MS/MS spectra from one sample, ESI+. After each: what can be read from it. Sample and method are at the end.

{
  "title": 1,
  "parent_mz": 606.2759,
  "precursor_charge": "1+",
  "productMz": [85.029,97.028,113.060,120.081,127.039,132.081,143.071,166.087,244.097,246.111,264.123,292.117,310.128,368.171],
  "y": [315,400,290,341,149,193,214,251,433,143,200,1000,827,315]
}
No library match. Candidate ion formulas, none certain: C27H44NO14+ 0.56. If C27H44NO14+: main product ions: 368.171 C18H26NO7+, 310.128 C15H20NO6+, 292.117 C15H18NO5+, 264.123 C14H18NO4+, 246.111 C14H16NO3+, 244.097 C14H14NO3+, 166.087 C9H12NO2+, 143.071 C7H11O3+, 127.039 C6H7O3+, 113.060 C6H9O2+, 97.028 C5H5O2+, 85.029 C4H5O2+. RT 2.0 min.

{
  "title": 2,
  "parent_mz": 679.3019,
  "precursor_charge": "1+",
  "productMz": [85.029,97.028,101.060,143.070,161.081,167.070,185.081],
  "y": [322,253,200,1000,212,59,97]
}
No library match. Candidate ion formulas, none certain: C27H51O19+ 0.50. Fragments with one fitting formula: 143.070 C7H11O3+, 101.060 C5H9O2+, 85.029 C4H5O2+. RT 1.8 min.

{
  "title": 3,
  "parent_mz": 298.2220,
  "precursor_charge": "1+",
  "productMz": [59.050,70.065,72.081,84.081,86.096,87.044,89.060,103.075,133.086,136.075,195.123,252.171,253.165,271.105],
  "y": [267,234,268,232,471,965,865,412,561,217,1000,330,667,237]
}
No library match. No confident formula. Mass differences fit C2H7N to 253.165. Fragments with one fitting formula: 89.060 C4H9O2+, 87.044 C4H7O2+, 86.096 C5H12N+, 84.081 C5H10N+, 72.081 C4H10N+, 70.065 C4H8N+, 59.050 C3H7O+. Possible markers: 89.060 (polyethylene glycol unit), 86.096 (leucine or isoleucine immonium), 84.081 (lysine or pipecolate immonium). RT 1.9 min.

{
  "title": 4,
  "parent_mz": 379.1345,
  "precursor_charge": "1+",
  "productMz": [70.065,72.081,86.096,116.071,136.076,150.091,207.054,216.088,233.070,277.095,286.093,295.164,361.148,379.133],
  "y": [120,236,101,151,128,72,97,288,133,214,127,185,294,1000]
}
Likely formula C15H18N6O6 ([M+H]+, ion C15H19N6O6+). A better scan would help confirm this. (p = 0.84). RT 1.9 min.
Ranked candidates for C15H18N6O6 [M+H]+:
  0.18 COC(=O)NC(C(=O)O)C(O)Cc1c(C)nc2n(C)c3nc[nH]c3c(=O)n12 (in silico)
  0.82 not listed
Annotated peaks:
  70.065 = C4H8N+
  72.081 = C4H10N+
  86.096 = C5H12N+
  116.071 = C5H10NO2+
  136.076 = C8H10NO+
  150.091 = C9H12NO+
  207.054 = C13H7N2O+
  216.088 = C10H10N5O+
  233.070 = C13H7N5+•
  286.093 = C13H12N5O3+
  379.133 = C15H19N6O6+ (precursor)

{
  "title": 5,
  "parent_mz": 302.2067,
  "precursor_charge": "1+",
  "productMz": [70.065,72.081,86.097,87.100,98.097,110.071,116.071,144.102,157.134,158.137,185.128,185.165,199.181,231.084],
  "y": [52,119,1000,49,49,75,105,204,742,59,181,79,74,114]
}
[M+H]+ of C14H27N3O4; a weak lead is Ala-Ile-Val, CCC(C)C(NC(=O)C(C)N)C(=O)NC(C(=O)O)C(C)C or something close to it. (p = 0.55). RT 1.8 min.
Ranked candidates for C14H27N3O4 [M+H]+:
  0.55 Ala-Ile-Val, CCC(C)C(NC(=O)C(C)N)C(=O)NC(C(=O)O)C(C)C
  0.06 Ala-Leu-Val, CC(C)CC(NC(=O)C(C)N)C(=O)NC(C(=O)O)C(C)C
  0.39 not listed
Annotated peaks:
  70.065 = C4H8N+
  72.081 = C4H10N+
  86.097 = C5H12N+
  98.097 = C6H12N+
  110.071 = C5H8N3+
  116.071 = C5H10NO2+
  144.102 = C7H14NO2+
  157.134 = C8H17N2O+
  185.128 = C9H17N2O2+
  185.165 = C10H21N2O+
  199.181 = C11H23N2O+

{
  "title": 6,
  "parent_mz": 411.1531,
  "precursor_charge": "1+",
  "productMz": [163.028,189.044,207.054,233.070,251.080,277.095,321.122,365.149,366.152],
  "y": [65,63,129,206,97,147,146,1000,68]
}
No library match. Candidate ion formulas, none certain: C14H27N4O8S+ 0.14. Mass differences fit CH2O2 to 365.149. RT 2.0 min.

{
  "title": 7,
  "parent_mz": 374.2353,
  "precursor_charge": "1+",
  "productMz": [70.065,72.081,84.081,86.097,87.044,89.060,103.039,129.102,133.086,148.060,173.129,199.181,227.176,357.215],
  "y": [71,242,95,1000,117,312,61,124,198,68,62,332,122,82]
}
Best ion formula, uncertain: C15H36NO9+. A better scan would help confirm this. (p = 0.56). RT 1.9 min.
Annotated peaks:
  87.044 = C4H7O2+
  89.060 = C4H9O2+
  103.039 = C4H7O3+

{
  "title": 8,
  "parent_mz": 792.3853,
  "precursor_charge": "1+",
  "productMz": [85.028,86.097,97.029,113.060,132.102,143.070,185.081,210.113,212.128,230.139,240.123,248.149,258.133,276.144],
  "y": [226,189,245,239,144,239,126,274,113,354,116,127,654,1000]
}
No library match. No confident formula. Fragments with one fitting formula: 143.070 C7H11O3+, 97.029 C5H5O2+, 86.097 C5H12N+, 85.028 C4H5O2+. Possible markers: 86.097 (leucine or isoleucine immonium). RT 1.9 min.

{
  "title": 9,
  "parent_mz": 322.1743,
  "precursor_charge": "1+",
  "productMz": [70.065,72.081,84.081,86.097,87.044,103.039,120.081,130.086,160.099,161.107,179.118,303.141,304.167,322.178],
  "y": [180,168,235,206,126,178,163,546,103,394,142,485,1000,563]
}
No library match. No confident formula. Fragments with one fitting formula: 161.107 C10H13N2+, 130.086 C6H12NO2+, 120.081 C8H10N+, 103.039 C4H7O3+, 87.044 C4H7O2+, 86.097 C5H12N+, 84.081 C5H10N+, 72.081 C4H10N+, 70.065 C4H8N+. Possible markers: 120.081 (phenylalanine immonium), 86.097 (leucine or isoleucine immonium), 84.081 (lysine or pipecolate immonium). RT 1.9 min.

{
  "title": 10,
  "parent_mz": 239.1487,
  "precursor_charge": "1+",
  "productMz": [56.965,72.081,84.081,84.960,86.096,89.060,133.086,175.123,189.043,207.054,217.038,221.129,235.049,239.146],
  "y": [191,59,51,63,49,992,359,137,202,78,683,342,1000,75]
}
Best ion formula, uncertain: C10H23O6+. Some main peaks are unassigned, so the spectrum may be mixed. RT 2.0 min.

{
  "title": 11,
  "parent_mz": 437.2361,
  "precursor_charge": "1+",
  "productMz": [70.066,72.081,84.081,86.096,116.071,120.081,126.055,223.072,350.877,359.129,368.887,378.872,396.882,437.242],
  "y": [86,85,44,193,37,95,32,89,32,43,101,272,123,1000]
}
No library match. No confident formula. Fragments with one fitting formula: 126.055 C6H8NO2+, 120.081 C8H10N+, 116.071 C5H10NO2+, 86.096 C5H12N+, 84.081 C5H10N+, 72.081 C4H10N+, 70.066 C4H8N+. Possible markers: 120.081 (phenylalanine immonium), 86.096 (leucine or isoleucine immonium), 84.081 (lysine or pipecolate immonium). RT 1.8 min.

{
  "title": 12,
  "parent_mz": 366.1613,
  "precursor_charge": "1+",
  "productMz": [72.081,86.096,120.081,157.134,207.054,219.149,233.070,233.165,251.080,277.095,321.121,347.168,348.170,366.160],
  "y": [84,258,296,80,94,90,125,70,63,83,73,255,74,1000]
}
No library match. No confident formula. Fragments with one fitting formula: 120.081 C8H10N+, 86.096 C5H12N+, 72.081 C4H10N+. Possible markers: 120.081 (phenylalanine immonium), 86.096 (leucine or isoleucine immonium). RT 2.0 min.

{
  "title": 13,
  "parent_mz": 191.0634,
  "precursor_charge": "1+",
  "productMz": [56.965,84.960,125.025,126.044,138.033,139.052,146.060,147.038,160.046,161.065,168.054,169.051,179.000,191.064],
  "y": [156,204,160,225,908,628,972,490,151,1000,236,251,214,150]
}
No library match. No confident formula. RT 2.0 min.

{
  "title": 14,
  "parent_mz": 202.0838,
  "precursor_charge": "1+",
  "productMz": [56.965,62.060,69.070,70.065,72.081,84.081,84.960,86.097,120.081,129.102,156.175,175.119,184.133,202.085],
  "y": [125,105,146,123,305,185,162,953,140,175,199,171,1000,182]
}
Ion formula C10H13NNaO2+; adduct and structure open. Another ion of the same compound would help confirm this. RT 1.9 min.

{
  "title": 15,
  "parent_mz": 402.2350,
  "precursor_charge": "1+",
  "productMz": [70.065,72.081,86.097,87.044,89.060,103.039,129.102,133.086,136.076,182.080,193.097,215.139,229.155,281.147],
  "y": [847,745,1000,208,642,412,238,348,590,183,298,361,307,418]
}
Best ion formula, uncertain: C16H36NO10+. A better scan would help confirm this. (p = 0.57). RT 2.0 min.
Annotated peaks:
  87.044 = C4H7O2+
  89.060 = C4H9O2+
  103.039 = C4H7O3+

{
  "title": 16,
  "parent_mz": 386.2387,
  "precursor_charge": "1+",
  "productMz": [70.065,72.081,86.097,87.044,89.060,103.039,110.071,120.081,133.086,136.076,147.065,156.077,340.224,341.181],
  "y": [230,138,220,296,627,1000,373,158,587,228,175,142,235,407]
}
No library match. No confident formula. Mass differences fit C2H7N to 341.181. Fragments with one fitting formula: 136.076 C8H10NO+, 120.081 C8H10N+, 103.039 C4H7O3+, 89.060 C4H9O2+, 87.044 C4H7O2+, 86.097 C5H12N+, 72.081 C4H10N+, 70.065 C4H8N+. Possible markers: 136.076 (tyrosine immonium), 120.081 (phenylalanine immonium), 89.060 (polyethylene glycol unit). RT 2.0 min.

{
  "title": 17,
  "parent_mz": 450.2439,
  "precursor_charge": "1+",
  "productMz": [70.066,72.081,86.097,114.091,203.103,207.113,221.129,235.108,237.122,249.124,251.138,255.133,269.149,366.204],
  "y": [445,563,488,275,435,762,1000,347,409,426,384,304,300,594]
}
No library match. No confident formula. Fragments with one fitting formula: 86.097 C5H12N+, 72.081 C4H10N+, 70.066 C4H8N+. Possible markers: 86.097 (leucine or isoleucine immonium), 70.066 (proline immonium). RT 1.8 min.

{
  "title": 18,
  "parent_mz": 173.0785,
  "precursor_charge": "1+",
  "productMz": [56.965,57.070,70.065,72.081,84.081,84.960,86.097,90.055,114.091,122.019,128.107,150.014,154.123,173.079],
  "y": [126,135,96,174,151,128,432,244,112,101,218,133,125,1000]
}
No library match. No confident formula. Fragments with one fitting formula: 70.065 C4H8N+, 57.070 C4H9+. Possible markers: 70.065 (proline immonium). RT 1.8 min.

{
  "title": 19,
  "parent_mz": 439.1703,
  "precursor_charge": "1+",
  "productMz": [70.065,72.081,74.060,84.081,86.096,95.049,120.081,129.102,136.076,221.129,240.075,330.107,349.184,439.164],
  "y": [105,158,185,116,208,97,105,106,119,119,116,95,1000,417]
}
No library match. Candidate ion formulas, none certain: C21H31N2O4S2+ 0.13. Fragments with one fitting formula: 120.081 C8H10N+, 86.096 C5H12N+, 84.081 C5H10N+, 74.060 C3H8NO+, 72.081 C4H10N+, 70.065 C4H8N+. Possible markers: 86.096 (leucine or isoleucine immonium). RT 2.0 min.

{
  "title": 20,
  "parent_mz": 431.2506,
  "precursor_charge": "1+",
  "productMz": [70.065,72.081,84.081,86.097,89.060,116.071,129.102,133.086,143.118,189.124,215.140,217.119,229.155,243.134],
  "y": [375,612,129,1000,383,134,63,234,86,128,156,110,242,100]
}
Likely formula C19H34N4O7 ([M+H]+, ion C19H35N4O7+). (p = 0.88). RT 1.8 min.
Annotated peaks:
  70.065 = C4H8N+
  72.081 = C4H10N+
  84.081 = C5H10N+
  86.097 = C5H12N+
  89.060 = C4H9O2+
  116.071 = C5H10NO2+
  129.102 = C6H13N2O+
  143.118 = C7H15N2O+
  189.124 = C8H17N2O3+
  215.140 = C10H19N2O3+
  217.119 = C9H17N2O4+
  229.155 = C11H21N2O3+
  243.134 = C11H19N2O4+

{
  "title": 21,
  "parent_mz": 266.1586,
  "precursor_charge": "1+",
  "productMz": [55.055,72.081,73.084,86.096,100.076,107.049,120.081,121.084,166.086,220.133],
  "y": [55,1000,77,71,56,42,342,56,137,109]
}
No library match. Candidate ion formulas, none certain: C11H24NO6+ 0.17. Fragments with one fitting formula: 120.081 C8H10N+, 86.096 C5H12N+, 72.081 C4H10N+, 55.055 C4H7+. Possible markers: 120.081 (phenylalanine immonium). RT 2.0 min.

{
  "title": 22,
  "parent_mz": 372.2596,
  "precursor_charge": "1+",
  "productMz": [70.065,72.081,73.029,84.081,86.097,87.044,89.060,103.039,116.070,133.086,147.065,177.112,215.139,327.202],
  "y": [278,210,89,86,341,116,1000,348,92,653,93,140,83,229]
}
Best ion formula, uncertain: C16H38NO8+. (p = 0.83). RT 1.9 min.
Annotated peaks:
  73.029 = C3H5O2+
  87.044 = C4H7O2+
  89.060 = C4H9O2+
  103.039 = C4H7O3+
  147.065 = C6H11O4+
  177.112 = C8H17O4+
  327.202 = C14H31O8+

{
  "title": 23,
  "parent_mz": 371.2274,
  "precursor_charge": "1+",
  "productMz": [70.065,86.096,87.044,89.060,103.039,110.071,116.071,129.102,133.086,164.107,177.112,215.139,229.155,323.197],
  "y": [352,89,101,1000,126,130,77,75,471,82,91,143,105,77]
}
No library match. Candidate ion formulas, none certain: C17H31N4O5+ 0.17. Fragments with one fitting formula: 164.107 C10H14NO+, 129.102 C6H13N2O+, 116.071 C5H10NO2+, 103.039 C4H7O3+, 89.060 C4H9O2+, 87.044 C4H7O2+, 86.096 C5H12N+, 70.065 C4H8N+. Possible markers: 89.060 (polyethylene glycol unit), 70.065 (proline immonium). RT 1.8 min.

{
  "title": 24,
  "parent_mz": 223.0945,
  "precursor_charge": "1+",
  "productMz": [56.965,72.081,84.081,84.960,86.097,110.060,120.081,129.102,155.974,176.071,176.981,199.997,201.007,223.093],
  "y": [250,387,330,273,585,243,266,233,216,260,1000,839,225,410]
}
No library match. No confident formula. Fragments with one fitting formula: 120.081 C8H10N+, 86.097 C5H12N+, 84.081 C5H10N+, 72.081 C4H10N+. Possible markers: 120.081 (phenylalanine immonium), 86.097 (leucine or isoleucine immonium), 84.081 (lysine or pipecolate immonium). RT 1.8 min.

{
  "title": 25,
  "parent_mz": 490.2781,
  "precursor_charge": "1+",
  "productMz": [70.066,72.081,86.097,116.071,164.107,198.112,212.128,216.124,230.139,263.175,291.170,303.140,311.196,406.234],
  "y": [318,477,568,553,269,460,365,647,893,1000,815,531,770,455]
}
Likely formula C22H39N3O9 ([M+H]+, ion C22H40N3O9+). Class: Carboxylic acids and derivatives. (p = 0.89). RT 1.9 min.
Annotated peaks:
  70.066 = C4H8N+
  72.081 = C4H10N+
  86.097 = C5H12N+
  116.071 = C5H10NO2+
  164.107 = C10H14NO+
  198.112 = C10H16NO3+
  212.128 = C11H18NO3+
  216.124 = C10H18NO4+
  230.139 = C11H20NO4+
  263.175 = C15H23N2O2+
  303.140 = C9H23N2O9+
  311.196 = C16H27N2O4+
  406.234 = C21H32N3O5+

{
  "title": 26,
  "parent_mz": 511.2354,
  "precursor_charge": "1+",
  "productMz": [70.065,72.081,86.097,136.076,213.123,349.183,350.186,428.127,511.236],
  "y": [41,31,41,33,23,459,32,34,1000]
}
Likely formula C20H40O13 ([M+Na]+, ion C20H40NaO13+). Class: Organooxygen compounds. Another ion of the same compound would help confirm this. (p = 0.87). RT 2.0 min.
Annotated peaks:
  349.183 = C14H30NaO8+
  511.236 = C20H40NaO13+ (precursor)

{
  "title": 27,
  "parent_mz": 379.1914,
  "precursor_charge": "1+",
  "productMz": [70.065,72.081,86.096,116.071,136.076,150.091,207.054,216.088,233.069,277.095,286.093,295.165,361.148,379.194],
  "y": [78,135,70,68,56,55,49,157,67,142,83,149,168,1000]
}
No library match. No confident formula. Fragments with one fitting formula: 150.091 C9H12NO+, 136.076 C8H10NO+, 116.071 C5H10NO2+, 86.096 C5H12N+, 72.081 C4H10N+, 70.065 C4H8N+. Possible markers: 136.076 (tyrosine immonium), 86.096 (leucine or isoleucine immonium), 70.065 (proline immonium). RT 1.9 min.

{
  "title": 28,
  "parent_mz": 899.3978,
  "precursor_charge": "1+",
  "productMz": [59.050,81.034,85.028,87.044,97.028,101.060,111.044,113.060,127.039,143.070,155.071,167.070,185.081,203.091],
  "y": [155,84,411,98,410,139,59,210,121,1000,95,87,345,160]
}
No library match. No confident formula. Fragments with one fitting formula: 155.071 C8H11O3+, 143.070 C7H11O3+, 127.039 C6H7O3+, 113.060 C6H9O2+, 101.060 C5H9O2+, 87.044 C4H7O2+, 85.028 C4H5O2+, 81.034 C5H5O+, 59.050 C3H7O+. RT 1.9 min.

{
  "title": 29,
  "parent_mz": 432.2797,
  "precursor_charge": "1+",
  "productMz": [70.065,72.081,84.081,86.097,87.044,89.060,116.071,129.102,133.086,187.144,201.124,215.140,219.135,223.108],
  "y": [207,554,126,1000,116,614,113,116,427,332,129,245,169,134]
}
Best ion formula, uncertain: C18H42NO10+. A better scan would help confirm this. (p = 0.82). RT 1.9 min.
Annotated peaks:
  87.044 = C4H7O2+
  89.060 = C4H9O2+

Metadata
Organism or sample type: Homo sapiens
MS platform: Q Exactive
Study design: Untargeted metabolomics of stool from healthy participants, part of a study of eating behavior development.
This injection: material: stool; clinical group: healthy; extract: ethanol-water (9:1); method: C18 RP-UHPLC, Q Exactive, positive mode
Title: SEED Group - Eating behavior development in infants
Keywords: Metabolomics
Repository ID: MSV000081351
